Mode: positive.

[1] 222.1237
msms = {126.0666: (4.5, "C5H8N3O+"), 152.0820: 2.9, 177.1389: 11.0, 180.0768: (79.3, "C8H10N3O2+"), 193.0850: 5.8, 194.1290: (6.0, "C10H16N3O+"), 222.1239: (100.0, "precursor")}
ID: Ion formula probably C11H16N3O2+. Estimated probability 0.67. Observed at 105 s.

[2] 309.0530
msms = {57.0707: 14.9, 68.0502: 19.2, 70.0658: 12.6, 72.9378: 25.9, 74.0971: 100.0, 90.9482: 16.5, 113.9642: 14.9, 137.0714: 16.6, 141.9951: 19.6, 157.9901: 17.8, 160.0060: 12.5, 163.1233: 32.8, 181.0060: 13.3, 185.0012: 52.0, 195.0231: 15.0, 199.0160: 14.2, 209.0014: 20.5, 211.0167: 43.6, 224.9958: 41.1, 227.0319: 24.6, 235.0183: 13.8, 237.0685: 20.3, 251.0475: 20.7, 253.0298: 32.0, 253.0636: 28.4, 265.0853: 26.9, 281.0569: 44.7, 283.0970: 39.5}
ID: Likely iron adduct ion: FeC12H17N2O4+. Estimated probability 0.80. Observed at 92 s.

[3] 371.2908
msms = {74.0969: (11.2, "C4H12N+"), 86.0970: (100.0, "C5H12N+"), 91.0577: 16.9, 99.1306: 5.7, 101.9106: 5.4, 115.8537: 5.6, 155.1551: (5.3, "C9H19N2+"), 212.1998: 11.2, 221.2016: (12.9, "C14H25N2+"), 303.3340: 8.4}
ID: Ion formula probably C20H39N2O4+. Estimated probability 0.77. Observed at 287 s.

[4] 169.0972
msms = {57.0455: (4.3, "C2H5N2+"), 70.0658: (97.7, "C4H8N+"), 72.0449: (8.5, "C3H6NO+"), 72.0815: (14.4, "C4H10N+"), 82.0656: 3.0, 96.0812: 3.5, 98.0605: (23.2, "C5H8NO+"), 99.0557: (8.5, "C4H7N2O+"), 113.1076: (26.6, "C6H13N2+"), 124.1122: 15.5, 141.0659: (19.7, "C6H9N2O2+"), 141.1023: (26.7, "C7H13N2O+"), 141.1380: 5.5, 169.0974: (100.0, "precursor")}
ID: Tentatively Cyclo(-Ala-Pro), CC1N=C(O)C2CCCN2C1=O (C8H12N2O2, [M+H]+). Estimated probability 0.64. Observed at 481 s.
Candidates for C8H12N2O2 [M+H]+, with the chance of each: Cyclo(-Ala-Pro), CC1N=C(O)C2CCCN2C1=O 0.64; 3-methyl-6-propan-2-ylidenepiperazine-2,5-dione, CC(C)=C1NC(=O)C(C)NC1=O 0.03; none of these 0.33

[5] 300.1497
msms = {50.9887: 2.8, 130.0648: (3.5, "C9H8N+"), 183.7916: 2.8, 195.0911: (4.8, "C13H11N2+"), 207.0928: (4.0, "C14H11N2+"), 222.1029: (61.5, "C14H12N3+"), 241.0154: 7.1, 277.0372: 4.1, 300.1494: (100.0, "precursor")}
ID: Ion C20H18N3+, likely [M+H]+ of C20H17N3; structure open. Estimated probability 0.85. Observed at 275 s.

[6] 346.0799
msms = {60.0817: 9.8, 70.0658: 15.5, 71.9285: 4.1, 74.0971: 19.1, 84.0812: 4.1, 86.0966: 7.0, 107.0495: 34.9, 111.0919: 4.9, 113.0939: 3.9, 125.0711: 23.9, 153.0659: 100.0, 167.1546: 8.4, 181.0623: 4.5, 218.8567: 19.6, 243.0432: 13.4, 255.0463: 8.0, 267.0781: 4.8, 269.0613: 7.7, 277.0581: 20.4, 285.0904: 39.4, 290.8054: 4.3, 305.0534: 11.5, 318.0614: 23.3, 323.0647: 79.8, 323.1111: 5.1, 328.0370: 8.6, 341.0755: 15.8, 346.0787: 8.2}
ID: By mass alone: 153.0659 C7H9N2O2+, 125.0711 C6H9N2O+, 107.0495 C7H7O+, 86.0966 C5H12N+. Observed at 122 s.

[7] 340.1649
msms = {83.0501: (6.7, "C5H7O+"), 199.0865: (100.0, "C12H11N2O+"), 227.0816: (77.5, "C13H11N2O2+"), 266.9070: 4.8, 294.1613: (13.2, "C18H20N3O+"), 303.3094: 7.2, 303.3500: 10.8, 317.0565: 6.1, 340.1667: (22.4, "precursor")}
ID: [M+H]+ of C19H21N3O3; a weak lead is Cc1nc(C(=O)NC(CC(C)C)C(=O)O)cc2c1[nH]c1ccccc12 or something close to it. Class: Harmala alkaloids. Estimated probability 0.51. Observed at 221 s.
Candidates for C19H21N3O3 [M+H]+, with the chance of each: CCC(C)C(NC(=O)c1cc2c([nH]c3ccccc32)c(C)n1)C(=O)O 0.30; Cc1nc(C(=O)NC(CC(C)C)C(=O)O)cc2c1[nH]c1ccccc12 0.30; none of these 0.40

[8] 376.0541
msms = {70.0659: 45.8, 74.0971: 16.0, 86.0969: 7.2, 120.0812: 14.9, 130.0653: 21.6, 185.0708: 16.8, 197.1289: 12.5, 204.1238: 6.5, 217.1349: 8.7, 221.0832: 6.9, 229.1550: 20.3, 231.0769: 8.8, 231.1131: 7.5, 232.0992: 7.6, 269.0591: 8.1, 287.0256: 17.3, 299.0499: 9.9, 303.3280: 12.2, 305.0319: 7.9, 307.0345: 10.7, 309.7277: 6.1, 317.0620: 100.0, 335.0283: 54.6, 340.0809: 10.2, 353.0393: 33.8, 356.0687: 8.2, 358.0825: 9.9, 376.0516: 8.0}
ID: By mass alone: 130.0653 C9H8N+, 120.0812 C8H10N+, 86.0969 C5H12N+. Observed at 128 s.

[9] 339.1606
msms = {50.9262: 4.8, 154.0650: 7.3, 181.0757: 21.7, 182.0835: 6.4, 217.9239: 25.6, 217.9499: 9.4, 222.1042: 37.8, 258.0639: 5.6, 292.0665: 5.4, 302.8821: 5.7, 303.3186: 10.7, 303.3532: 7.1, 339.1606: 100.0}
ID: The ion is C22H19N4+. This scan alone may not settle the call. Observed at 278 s.

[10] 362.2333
msms = {57.0706: (12.4, "C4H9+"), 62.9824: 5.1, 71.0498: (15.2, "C4H7O+"), 74.0971: (13.4, "C4H12N+"), 81.0707: (5.2, "C6H9+"), 95.0860: (11.6, "C7H11+"), 109.1009: (4.6, "C8H13+"), 120.0810: (22.7, "C8H10N+"), 127.1121: (5.0, "C8H15O+"), 161.1316: 8.3, 166.0865: (7.8, "C9H12NO2+"), 169.1589: (100.0, "C11H21O+"), 187.8647: 4.7, 197.1536: (26.5, "C12H21O2+"), 219.2358: 19.5}
ID: Ion C21H32NO4+, likely [M+H]+ of C21H31NO4; structure open. Class: Carboxylic acids and derivatives. Estimated probability 0.81. Observed at 285 s.
Candidates for C21H31NO4 [M+H]+, with the chance of each: CCCCCCCC(=O)CCCC(=O)NC(Cc1ccccc1)C(=O)O (in silico) 0.17; none of these 0.83

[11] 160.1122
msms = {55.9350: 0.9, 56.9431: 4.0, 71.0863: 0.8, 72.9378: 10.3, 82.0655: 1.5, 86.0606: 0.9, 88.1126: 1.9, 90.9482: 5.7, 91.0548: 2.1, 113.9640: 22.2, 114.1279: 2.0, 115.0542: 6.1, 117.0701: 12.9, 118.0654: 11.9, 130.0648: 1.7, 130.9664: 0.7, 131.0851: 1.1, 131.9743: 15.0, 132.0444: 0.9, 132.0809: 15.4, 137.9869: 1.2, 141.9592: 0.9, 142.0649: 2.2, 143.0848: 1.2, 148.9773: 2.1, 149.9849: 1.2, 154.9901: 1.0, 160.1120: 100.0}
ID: The ion is C11H14N+. Observed at 111 s.

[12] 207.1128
msms = {68.0502: (11.2, "C4H6N+"), 69.0706: (15.3, "C5H9+"), 70.0658: (29.4, "C4H8N+"), 84.0814: (7.6, "C5H10N+"), 86.0968: 3.0, 96.0448: 3.1, 97.0652: (8.2, "C6H9O+"), 111.0920: (5.4, "C6H11N2+"), 113.0712: (22.6, "C5H9N2O+"), 114.0552: (15.1, "C5H8NO2+"), 124.1123: (32.5, "C8H14N+"), 125.0712: (21.0, "C6H9N2O+"), 126.1281: 6.5, 136.1119: 3.6, 139.0867: (5.7, "C7H11N2O+"), 152.0581: (16.2, "C7H8N2O2+•"), 153.0668: (5.3, "C7H9N2O2+"), 153.1387: 100.0, 163.1232: (7.3, "C10H15N2+"), 181.0973: (7.5, "C9H13N2O2+"), 181.1336: 53.4}
ID: The ion is C11H15N2O2+. This ion alone may not settle the call. Estimated probability 0.97. Observed at 481 s.

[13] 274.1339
msms = {144.0444: 10.3, 157.0761: (100.0, "C10H9N2+"), 170.0703: 3.1, 274.1341: (31.8, "precursor")}
ID: Ion formula probably C18H16N3+. Estimated probability 0.58. Observed at 163 s.

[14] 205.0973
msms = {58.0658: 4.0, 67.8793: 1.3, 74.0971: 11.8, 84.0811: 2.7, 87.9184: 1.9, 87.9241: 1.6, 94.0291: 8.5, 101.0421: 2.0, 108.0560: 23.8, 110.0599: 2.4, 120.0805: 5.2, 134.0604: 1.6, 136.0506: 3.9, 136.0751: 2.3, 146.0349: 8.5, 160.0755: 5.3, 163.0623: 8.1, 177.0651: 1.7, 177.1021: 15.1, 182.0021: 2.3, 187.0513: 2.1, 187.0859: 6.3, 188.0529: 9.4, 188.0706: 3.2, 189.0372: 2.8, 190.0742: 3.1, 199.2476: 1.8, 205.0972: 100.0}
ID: The ion is C11H13N2O2+. Observed at 99 s.

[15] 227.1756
msms = {69.0704: 3.8, 72.0451: 3.5, 86.0604: (10.2, "C4H8NO+"), 86.0970: (100.0, "C5H12N+"), 91.0547: (60.3, "C7H7+"), 100.1125: (27.6, "C6H14N+"), 105.0701: (10.8, "C8H9+"), 114.0552: (9.1, "C5H8NO2+"), 114.0919: (12.0, "C6H12NO+"), 154.1591: (5.4, "C10H20N+"), 181.1339: (8.3, "C10H17N2O+"), 182.1543: (7.5, "C11H20NO+"), 199.1811: 3.7, 209.1290: 3.8, 209.1655: (6.8, "C12H21N2O+"), 219.1711: 6.8, 219.1953: 5.2, 227.1763: (14.6, "precursor")}
ID: Ion formula probably C12H23N2O2+. The call may need more than this one scan. Estimated probability 0.84. Observed at 249 s.

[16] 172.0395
msms = {65.0391: 2.1, 72.0451: 1.8, 73.0482: 1.1, 89.0394: (0.9, "C7H5+"), 89.0712: 2.5, 89.9070: 4.3, 89.9404: 1.2, 90.0747: 0.9, 90.9036: 1.9, 91.0545: 0.8, 92.0498: 0.8, 107.9506: 1.2, 116.0498: (19.9, "C8H6N+"), 125.9613: 1.8, 129.0708: 0.7, 130.9332: 3.1, 130.9665: 1.9, 131.9296: 1.3, 134.0604: 6.7, 144.0447: (19.4, "C9H6NO+"), 144.0804: 2.1, 148.9437: 6.2, 148.9771: 7.5, 149.9403: 4.5, 154.0658: 0.7, 166.9540: 1.2, 167.9519: 0.7, 172.0394: (100.0, "precursor")}
ID: Ion formula probably C10H6NO2+. The call may need more than this one scan. Estimated probability 0.83. Observed at 147 s.

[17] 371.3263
msms = {71.0860: (4.4, "C5H11+"), 74.0971: (7.1, "C4H12N+"), 80.9481: 5.0, 82.0879: 4.2, 84.0812: (4.8, "C5H10N+"), 91.0577: 10.8, 95.0862: (5.1, "C7H11+"), 101.0363: 4.6, 115.0760: (4.2, "C6H11O2+"), 126.0919: (13.4, "C7H12NO+"), 191.7704: 4.4, 268.2634: (100.0, "C17H34NO+"), 268.2909: 4.3}
ID: Ion formula probably C21H43N2O3+. Estimated probability 0.84. Observed at 277 s.

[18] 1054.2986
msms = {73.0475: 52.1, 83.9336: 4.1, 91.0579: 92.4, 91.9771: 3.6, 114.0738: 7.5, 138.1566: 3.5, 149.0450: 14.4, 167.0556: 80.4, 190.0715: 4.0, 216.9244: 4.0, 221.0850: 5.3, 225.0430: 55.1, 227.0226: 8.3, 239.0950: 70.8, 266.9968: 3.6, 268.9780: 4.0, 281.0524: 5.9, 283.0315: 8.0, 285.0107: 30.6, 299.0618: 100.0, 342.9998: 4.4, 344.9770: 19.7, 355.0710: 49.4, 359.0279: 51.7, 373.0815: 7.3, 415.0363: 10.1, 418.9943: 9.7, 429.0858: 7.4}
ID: Reads as siloxane background ion. Estimated probability 0.95. Observed at 433 s.

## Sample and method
Organism or sample type: Bacillus subtilis
Treatment: untreated control
Data set: ChemProp2-Xenobiotic Metabolism
